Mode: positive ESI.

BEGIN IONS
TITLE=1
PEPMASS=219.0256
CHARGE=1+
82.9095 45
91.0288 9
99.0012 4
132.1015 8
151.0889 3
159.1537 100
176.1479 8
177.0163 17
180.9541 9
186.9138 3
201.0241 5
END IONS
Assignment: Likely inorganic or metal-containing ion. This scan alone may not settle the call. Observed at 1.9 min.

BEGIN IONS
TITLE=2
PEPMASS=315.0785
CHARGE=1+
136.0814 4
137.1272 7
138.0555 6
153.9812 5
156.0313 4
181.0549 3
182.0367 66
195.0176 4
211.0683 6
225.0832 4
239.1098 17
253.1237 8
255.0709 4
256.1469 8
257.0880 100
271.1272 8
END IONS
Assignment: Likely EDTA, O=C(O)CN(CCN(CC(=O)O)CC(=O)O)CC(=O)O (C10H16N2O8, [M+Na]+). This scan alone may not settle the call. Observed at 1.9 min.
Structure candidates for C10H16N2O8 [M+Na]+, most likely first: EDTA, O=C(O)CN(CCN(CC(=O)O)CC(=O)O)CC(=O)O, p=0.73; not listed, p=0.27

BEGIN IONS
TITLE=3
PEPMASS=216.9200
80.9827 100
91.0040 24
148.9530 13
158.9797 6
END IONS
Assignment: Likely inorganic or metal-containing ion. This scan alone may not settle the call. Observed at 1.8 min.

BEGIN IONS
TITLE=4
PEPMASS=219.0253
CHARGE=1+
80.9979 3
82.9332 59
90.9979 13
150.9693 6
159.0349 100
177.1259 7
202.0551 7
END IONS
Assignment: Likely inorganic or metal-containing ion. This scan alone may not settle the call. Observed at 1.8 min.

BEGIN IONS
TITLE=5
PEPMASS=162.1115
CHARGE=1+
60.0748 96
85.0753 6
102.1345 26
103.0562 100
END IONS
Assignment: Ion formula probably C7H16NO3+. This scan alone may not settle the call. Much of the strong signal is not assigned to this ion. Observed at 1.9 min.

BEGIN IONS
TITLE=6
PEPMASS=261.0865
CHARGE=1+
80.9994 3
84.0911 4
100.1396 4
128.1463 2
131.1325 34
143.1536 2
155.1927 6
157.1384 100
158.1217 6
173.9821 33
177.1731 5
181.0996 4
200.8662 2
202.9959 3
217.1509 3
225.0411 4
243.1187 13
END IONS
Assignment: The ion is C8H18N2NaO4S+. This scan alone may not settle the call. Much of the strong signal is not assigned to this ion. Observed at 1.9 min.

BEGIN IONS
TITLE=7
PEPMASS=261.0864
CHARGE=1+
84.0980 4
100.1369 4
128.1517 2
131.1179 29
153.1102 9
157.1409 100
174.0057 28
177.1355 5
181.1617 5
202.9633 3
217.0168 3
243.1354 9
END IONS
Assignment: The ion is C8H18N2NaO4S+. This scan alone may not settle the call. Much of the strong signal is not assigned to this ion. Observed at 1.8 min.

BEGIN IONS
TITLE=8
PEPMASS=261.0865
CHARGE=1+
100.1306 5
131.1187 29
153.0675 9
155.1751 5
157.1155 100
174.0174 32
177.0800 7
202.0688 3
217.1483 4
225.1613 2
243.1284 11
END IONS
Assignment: The ion is C8H18N2NaO4S+. This scan alone may not settle the call. Observed at 1.8 min.

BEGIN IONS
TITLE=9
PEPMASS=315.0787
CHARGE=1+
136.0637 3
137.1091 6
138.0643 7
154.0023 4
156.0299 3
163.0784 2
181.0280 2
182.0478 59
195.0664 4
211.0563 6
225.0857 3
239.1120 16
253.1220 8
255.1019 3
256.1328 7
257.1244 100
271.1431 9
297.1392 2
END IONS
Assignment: The ion is C10H16N2NaO8+. This scan alone may not settle the call. Much of the strong signal is not assigned to this ion. Observed at 1.9 min.

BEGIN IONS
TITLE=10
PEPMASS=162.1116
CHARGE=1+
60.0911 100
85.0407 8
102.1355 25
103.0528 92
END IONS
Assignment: The ion is C7H16NO3+. This scan alone may not settle the call. Much of the strong signal is not assigned to this ion. Observed at 1.9 min.

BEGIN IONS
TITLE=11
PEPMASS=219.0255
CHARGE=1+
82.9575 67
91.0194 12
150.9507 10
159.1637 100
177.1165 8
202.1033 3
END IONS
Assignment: Likely inorganic or metal-containing ion. This scan alone may not settle the call. Observed at 1.8 min.

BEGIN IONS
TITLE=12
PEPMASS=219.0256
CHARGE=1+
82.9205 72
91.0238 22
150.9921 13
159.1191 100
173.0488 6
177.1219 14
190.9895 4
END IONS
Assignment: Likely inorganic or metal-containing ion. This scan alone may not settle the call. Observed at 1.8 min.

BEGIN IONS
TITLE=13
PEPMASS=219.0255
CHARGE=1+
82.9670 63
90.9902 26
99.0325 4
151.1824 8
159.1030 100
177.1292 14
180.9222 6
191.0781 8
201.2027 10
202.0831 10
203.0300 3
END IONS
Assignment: Likely inorganic or metal-containing ion. This scan alone may not settle the call. Observed at 1.8 min.

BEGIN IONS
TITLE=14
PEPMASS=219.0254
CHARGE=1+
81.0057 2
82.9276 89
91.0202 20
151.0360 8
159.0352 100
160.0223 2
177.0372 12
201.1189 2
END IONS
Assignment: Likely inorganic or metal-containing ion. This scan alone may not settle the call. Observed at 1.8 min.

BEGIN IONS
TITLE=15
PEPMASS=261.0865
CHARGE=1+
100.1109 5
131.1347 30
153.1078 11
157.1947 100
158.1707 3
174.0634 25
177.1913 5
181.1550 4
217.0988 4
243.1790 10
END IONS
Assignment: The ion is C8H18N2NaO4S+. This scan alone may not settle the call. Much of the strong signal is not assigned to this ion. Observed at 1.8 min.

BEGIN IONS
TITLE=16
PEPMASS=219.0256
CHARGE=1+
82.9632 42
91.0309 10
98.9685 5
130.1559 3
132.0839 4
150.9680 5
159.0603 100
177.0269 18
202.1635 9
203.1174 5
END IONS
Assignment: Likely inorganic or metal-containing ion. This scan alone may not settle the call. Observed at 1.9 min.

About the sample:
Sample origin: Homo sapiens
Instrument: LTQ Orbitrap Velos (Thermo Scientific)
Run details: material: maternal plasma
Project: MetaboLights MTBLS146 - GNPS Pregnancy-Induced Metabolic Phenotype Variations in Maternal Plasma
Tags: Homo sapiens
